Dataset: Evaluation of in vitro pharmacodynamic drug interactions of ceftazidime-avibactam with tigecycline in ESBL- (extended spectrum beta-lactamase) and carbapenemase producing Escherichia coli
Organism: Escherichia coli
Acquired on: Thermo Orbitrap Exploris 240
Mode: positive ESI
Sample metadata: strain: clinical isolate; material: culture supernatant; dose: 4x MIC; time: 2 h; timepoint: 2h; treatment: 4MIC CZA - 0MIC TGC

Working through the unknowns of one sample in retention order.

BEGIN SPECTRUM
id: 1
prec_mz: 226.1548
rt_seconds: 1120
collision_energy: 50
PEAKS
mz 58.966; relInt 13
mz 67.053; relInt 15
mz 70.065; relInt 64; assignment C4H8N+
mz 70.935; relInt 12
mz 84.081; relInt 17; assignment C5H10N+
mz 115.086; relInt 20; assignment C5H11N2O+
mz 125.070; relInt 69; assignment C6H9N2O+
mz 148.942; relInt 12
mz 154.074; relInt 24; assignment C7H10N2O2+•
mz 209.128; relInt 100; assignment C11H17N2O2+
END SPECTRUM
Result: Likely formula C11H19N3O2 ([M+H]+, ion C11H20N3O2+). Likely class: Carboxylic acids and derivatives.
Chance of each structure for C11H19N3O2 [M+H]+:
NCCCCC1NC(=O)C2CCCN2C1=O: 30%
something else: 70%

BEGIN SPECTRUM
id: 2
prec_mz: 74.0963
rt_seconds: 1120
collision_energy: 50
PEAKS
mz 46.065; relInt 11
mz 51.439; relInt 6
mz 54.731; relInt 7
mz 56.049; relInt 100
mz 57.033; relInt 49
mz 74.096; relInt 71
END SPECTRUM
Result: Best ion formula, uncertain: C4H12N+. The spectrum may be mixed.

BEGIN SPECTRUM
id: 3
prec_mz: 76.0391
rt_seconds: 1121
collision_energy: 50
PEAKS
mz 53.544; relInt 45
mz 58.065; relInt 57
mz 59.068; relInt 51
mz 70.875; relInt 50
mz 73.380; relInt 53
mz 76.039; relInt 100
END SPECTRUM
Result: Best ion formula, uncertain: C2H6NO2+. Much of the strong signal is not assigned to this ion.

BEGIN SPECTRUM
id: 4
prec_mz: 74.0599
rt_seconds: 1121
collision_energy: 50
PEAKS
mz 46.065; relInt 15; assignment C2H8N+
mz 56.049; relInt 79; assignment C3H6N+
mz 57.033; relInt 41; assignment C3H5O+
mz 57.275; relInt 6
mz 58.183; relInt 6
mz 74.060; relInt 100; assignment precursor
END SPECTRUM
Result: Likely formula C3H7NO ([M+H]+, ion C3H8NO+).
Chance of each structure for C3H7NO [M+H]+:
Aminoacetone, CC(=O)CN: 39%
Propanamide, CCC(N)=O: 9%
2-aminoprop-2-en-1-ol, C=C(N)CO: 3%
something else: 49%

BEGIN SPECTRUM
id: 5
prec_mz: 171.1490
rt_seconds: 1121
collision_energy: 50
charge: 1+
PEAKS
mz 41.397; relInt 36
mz 57.069; relInt 40; assignment C4H9+
mz 62.833; relInt 37
mz 72.045; relInt 100; assignment C3H6NO+
mz 89.071; relInt 43; assignment C3H9N2O+
END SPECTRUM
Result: Likely formula C9H18N2O ([M+H]+, ion C9H19N2O+).
Chance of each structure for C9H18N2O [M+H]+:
3-Cyclohexyl-1,1-dimethylurea, CN(C)C(=O)NC1CCCCC1: 10%
something else: 90%

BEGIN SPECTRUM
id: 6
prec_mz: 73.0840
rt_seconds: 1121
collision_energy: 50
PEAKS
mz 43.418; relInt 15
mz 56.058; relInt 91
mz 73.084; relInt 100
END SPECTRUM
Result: The ion is C4H10N+. The selected precursor is its M+1 isotope peak.

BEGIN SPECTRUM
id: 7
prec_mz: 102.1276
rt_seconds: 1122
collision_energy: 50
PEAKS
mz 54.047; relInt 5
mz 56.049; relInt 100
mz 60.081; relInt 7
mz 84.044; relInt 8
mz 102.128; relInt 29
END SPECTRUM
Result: The ion is C6H16N+. The spectrum may be mixed.

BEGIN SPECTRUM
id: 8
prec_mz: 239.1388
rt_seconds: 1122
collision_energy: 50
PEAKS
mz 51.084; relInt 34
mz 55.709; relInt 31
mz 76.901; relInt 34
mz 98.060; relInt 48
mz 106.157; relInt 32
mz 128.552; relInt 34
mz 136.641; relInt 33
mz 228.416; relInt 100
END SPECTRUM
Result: The ion is C12H19N2O3+. A better scan would help confirm this. Much of the strong signal is not assigned to this ion.

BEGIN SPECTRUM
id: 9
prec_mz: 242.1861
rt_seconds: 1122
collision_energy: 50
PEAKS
mz 54.053; relInt 18
mz 73.040; relInt 23; assignment C2H5N2O+
mz 84.081; relInt 83; assignment C5H10N+
mz 85.040; relInt 33; assignment C3H5N2O+
mz 86.097; relInt 41; assignment C5H12N+
mz 88.101; relInt 15
mz 107.926; relInt 15
mz 112.076; relInt 36; assignment C6H10NO+
mz 113.108; relInt 23; assignment C6H13N2+
mz 120.065; relInt 18
mz 141.103; relInt 53; assignment C7H13N2O+
mz 152.143; relInt 26; assignment C10H18N+
mz 197.165; relInt 41; assignment C11H21N2O+
mz 225.161; relInt 100
mz 242.186; relInt 32; assignment precursor
END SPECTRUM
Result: Likely formula C12H23N3O2 ([M+H]+, ion C12H24N3O2+).
Chance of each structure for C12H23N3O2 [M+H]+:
3-(4-aminobutyl)-6-(2-methylpropyl)piperazine-2,5-dione, CC(C)CC1NC(=O)C(CCCCN)NC1=O: 34%
3-(4-aminobutyl)-6-[(2S)-butan-2-yl]piperazine-2,5-dione, CCC(C)C1NC(=O)C(CCCCN)NC1=O (in silico): 12%
something else: 54%

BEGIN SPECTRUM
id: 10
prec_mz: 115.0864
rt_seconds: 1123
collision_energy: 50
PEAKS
mz 52.415; relInt 4
mz 70.065; relInt 100; assignment C4H8N+
mz 106.246; relInt 3
mz 115.087; relInt 10; assignment precursor
END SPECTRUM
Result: The ion is C5H11N2O+. A better scan would help confirm this.
Chance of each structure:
3-aminopiperidin-2-one, NC1CCCNC1=O as [M+H]+: 31%
Ornithine, NCCCC(N)C(=O)O as [M+H-H2O]+: 25%
prolinamide, NC(=O)C1CCCN1 as [M+H]+: 6%
something else: 38%

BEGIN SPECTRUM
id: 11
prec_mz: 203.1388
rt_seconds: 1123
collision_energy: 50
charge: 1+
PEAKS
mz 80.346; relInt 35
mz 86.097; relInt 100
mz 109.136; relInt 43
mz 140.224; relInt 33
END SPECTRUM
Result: The ion is C9H19N2O3+. A better scan would help confirm this. Much of the strong signal is not assigned to this ion.

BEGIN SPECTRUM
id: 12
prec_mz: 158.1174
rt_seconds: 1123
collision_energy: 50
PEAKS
mz 56.049; relInt 46; assignment C3H6N+
mz 69.070; relInt 20; assignment C5H9+
mz 112.112; relInt 100; assignment C7H14N+
mz 158.117; relInt 36; assignment precursor
END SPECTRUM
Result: Likely formula C8H15NO2 ([M+H]+, ion C8H16NO2+).
Chance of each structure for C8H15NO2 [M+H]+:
2-(3-methylpyrrolidin-1-yl)propanoic acid, CC1CCN(C(C)C(=O)O)C1: 11%
2-piperidin-1-ylpropanoic acid, CC(C(=O)O)N1CCCCC1: 5%
4-ethyl-2-methylpyrrolidine-2-carboxylic acid, CCC1CNC(C)(C(=O)O)C1: 3%
something else: 81%

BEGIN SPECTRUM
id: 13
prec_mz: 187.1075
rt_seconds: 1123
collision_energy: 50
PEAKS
mz 70.065; relInt 100; assignment C4H8N+
mz 77.189; relInt 22
mz 83.998; relInt 23
mz 85.459; relInt 21
mz 184.325; relInt 23
END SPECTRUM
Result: Likely formula C8H14N2O3 ([M+H]+, ion C8H15N2O3+). A better scan would help confirm this.
Chance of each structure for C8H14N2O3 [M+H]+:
Alanyl-proline, CC(N)C(=O)N1CCCC1C(=O)O: 28%
Methyl prolylglycinate, COC(=O)CNC(=O)C1CCCN1: 3%
something else: 69%

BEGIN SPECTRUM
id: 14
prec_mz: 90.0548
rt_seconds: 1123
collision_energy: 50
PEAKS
mz 44.049; relInt 100; assignment C2H6N+
mz 48.084; relInt 2
mz 51.224; relInt 2
mz 69.751; relInt 2
mz 72.081; relInt 6
mz 90.055; relInt 5; assignment precursor
END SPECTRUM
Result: [M+H]+ of C3H7NO2; best candidate, uncertain: Alanine, CC(N)C(=O)O.
Chance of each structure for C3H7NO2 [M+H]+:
Alanine, CC(N)C(=O)O: 51%
Sarcosine, CNCC(=O)O: 13%
something else: 36%

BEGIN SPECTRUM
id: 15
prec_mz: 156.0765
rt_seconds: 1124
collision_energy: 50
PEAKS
mz 52.695; relInt 11
mz 83.060; relInt 18; assignment C4H7N2+
mz 93.045; relInt 20; assignment C5H5N2+
mz 110.071; relInt 100; assignment C5H8N3+ histidine immonium
mz 133.363; relInt 10
mz 136.272; relInt 11
mz 147.299; relInt 10
END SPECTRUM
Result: Likely histidine, NC(Cc1c[nH]cn1)C(=O)O (C6H9N3O2, [M+H]+).
Chance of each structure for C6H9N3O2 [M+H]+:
histidine, NC(Cc1c[nH]cn1)C(=O)O: 78%
something else: 22%

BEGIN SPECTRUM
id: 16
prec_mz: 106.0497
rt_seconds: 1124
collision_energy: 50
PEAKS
mz 57.782; relInt 12
mz 60.044; relInt 100; assignment C2H6NO+
END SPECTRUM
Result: Likely SERINE, NC(CO)C(=O)O (C3H7NO3, [M+H]+). A better scan would help confirm this.
Chance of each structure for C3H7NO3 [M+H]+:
SERINE, NC(CO)C(=O)O: 79%
something else: 21%

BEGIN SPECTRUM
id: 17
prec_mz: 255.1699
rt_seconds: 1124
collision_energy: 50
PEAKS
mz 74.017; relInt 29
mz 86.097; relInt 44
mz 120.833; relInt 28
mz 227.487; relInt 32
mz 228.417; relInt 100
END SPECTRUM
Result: Best ion formula, uncertain: C13H23N2O3+. Much of the strong signal is not assigned to this ion.

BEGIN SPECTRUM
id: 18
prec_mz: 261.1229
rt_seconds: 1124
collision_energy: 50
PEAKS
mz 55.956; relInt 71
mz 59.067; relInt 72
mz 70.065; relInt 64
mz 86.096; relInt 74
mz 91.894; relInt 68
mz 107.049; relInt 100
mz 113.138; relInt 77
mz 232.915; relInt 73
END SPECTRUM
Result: [M+H]+ of C14H16N2O3; a weak lead is cyclo(tyrosyl-prolyl), O=C1NC(Cc2ccc(O)cc2)C(=O)N2CCCC12 or something close to it. Much of the strong signal is not assigned to this ion.

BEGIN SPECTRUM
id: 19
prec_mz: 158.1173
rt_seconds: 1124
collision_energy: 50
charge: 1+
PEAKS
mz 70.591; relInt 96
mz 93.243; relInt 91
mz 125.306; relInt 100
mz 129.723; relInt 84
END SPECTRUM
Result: The ion is C8H16NO2+. A better scan would help confirm this. Much of the strong signal is not assigned to this ion.

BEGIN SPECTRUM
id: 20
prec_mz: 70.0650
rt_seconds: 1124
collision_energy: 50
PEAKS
mz 41.038; relInt 1; assignment C3H5+
mz 43.054; relInt 1; assignment C3H7+
mz 68.049; relInt 1
mz 70.065; relInt 100; assignment precursor
END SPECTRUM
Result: The ion is C4H8N+.

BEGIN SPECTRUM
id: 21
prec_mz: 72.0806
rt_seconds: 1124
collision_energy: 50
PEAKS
mz 42.034; relInt 1
mz 44.049; relInt 1
mz 55.054; relInt 98; assignment C4H7+
mz 56.049; relInt 1
mz 57.057; relInt 13
mz 72.081; relInt 100; assignment precursor
END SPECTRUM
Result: The ion is C4H10N+. Possibly formed in the source.

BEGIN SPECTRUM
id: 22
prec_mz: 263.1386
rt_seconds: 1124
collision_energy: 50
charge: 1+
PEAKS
mz 69.576; relInt 4
mz 70.065; relInt 100; assignment C4H8N+
mz 81.625; relInt 4
mz 100.854; relInt 4
mz 128.419; relInt 4
mz 213.056; relInt 4
mz 228.411; relInt 25
END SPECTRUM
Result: Best ion formula, uncertain: C14H19N2O3+.
Chance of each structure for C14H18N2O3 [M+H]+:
Prolylyphenylalanine, O=C(O)C(Cc1ccccc1)NC(=O)C1CCCN1: 28%
something else: 72%

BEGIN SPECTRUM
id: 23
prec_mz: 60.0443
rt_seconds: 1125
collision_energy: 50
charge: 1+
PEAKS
mz 42.034; relInt 8; assignment C2H4N+
mz 43.018; relInt 51; assignment C2H3O+
mz 44.989; relInt 1
mz 45.319; relInt 1
mz 50.268; relInt 1
mz 53.385; relInt 1
mz 60.044; relInt 100; assignment precursor
END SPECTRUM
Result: [M+H]+ of C2H5NO; a weak lead is Acetamide, CC(N)=O or something close to it. Likely class: Carboximidic acids and derivatives.
Chance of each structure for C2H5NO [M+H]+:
Acetamide, CC(N)=O: 48%
something else: 52%

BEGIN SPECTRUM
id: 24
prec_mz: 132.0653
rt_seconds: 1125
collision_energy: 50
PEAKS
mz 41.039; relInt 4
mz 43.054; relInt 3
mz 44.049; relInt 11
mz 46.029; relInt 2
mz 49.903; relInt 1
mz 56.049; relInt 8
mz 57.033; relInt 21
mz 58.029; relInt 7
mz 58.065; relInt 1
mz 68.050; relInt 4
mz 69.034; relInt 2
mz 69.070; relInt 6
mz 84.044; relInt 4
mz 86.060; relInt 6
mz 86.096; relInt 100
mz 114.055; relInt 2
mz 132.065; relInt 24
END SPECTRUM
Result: The ion is C5H10NO3+. Much of the strong signal is not assigned to this ion. The spectrum may be mixed.

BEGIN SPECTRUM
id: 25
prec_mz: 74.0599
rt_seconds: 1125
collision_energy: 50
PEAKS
mz 44.073; relInt 6
mz 45.513; relInt 7
mz 46.065; relInt 13; assignment C2H8N+
mz 54.864; relInt 7
mz 56.049; relInt 92; assignment C3H6N+
mz 57.033; relInt 44; assignment C3H5O+
mz 74.060; relInt 100; assignment precursor
END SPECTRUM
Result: Likely formula C3H7NO ([M+H]+, ion C3H8NO+).
Chance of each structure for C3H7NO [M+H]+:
Aminoacetone, CC(=O)CN: 39%
Propanamide, CCC(N)=O: 9%
2-aminoprop-2-en-1-ol, C=C(N)CO: 3%
something else: 49%
